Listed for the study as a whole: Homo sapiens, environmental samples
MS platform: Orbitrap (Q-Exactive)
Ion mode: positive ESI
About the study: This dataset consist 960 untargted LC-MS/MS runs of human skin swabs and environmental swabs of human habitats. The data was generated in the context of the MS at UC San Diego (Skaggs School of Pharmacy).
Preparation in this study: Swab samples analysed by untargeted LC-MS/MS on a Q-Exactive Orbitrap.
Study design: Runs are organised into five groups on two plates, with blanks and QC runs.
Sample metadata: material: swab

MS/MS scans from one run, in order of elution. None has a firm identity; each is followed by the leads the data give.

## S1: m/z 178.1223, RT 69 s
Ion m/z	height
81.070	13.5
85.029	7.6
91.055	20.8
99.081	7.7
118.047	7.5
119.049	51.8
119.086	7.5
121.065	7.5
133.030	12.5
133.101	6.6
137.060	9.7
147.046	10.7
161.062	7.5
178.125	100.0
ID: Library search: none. Candidate ion formulas, none certain: C11H16NO+ (55% of fragment height). Top candidate: [M+H]+ of C11H15NO. Assuming C11H16NO+: fragments: 133.101 C10H13+, 121.065 C8H9O+, 119.086 C9H11+, 119.049 C8H7O+, 99.081 C6H11O+, 91.055 C7H7+, 81.070 C6H9+. Losses from the precursor: CH3NO to 133.101, C3H9N to 119.049.

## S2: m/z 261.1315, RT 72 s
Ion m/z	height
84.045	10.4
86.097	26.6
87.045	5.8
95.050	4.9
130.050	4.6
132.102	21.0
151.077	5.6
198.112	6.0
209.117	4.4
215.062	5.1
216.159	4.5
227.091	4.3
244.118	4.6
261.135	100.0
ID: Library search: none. No formula scored well. Fragments with one fitting formula: 132.102 C6H14NO2+, 95.050 C6H7O+, 86.097 C5H12N+, 84.045 C4H6NO+.

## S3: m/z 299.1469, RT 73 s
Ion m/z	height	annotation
87.045	32.9	C4H7O2+
89.060	15.5	C4H9O2+
95.051	3.5
99.046	3.3
103.040	3.4
114.093	3.9
131.072	4.7
133.086	10.1	C6H13O3+ (loss of C7H11NaO3)
151.041	3.1
219.126	5.2
229.159	3.2
281.142	7.3
283.176	6.4
299.146	100.0	C13H24NaO6+ precursor
ID: Ion C13H24NaO6+, likely [M+Na]+ of C13H24O6; structure open. This scan alone may not settle the call.
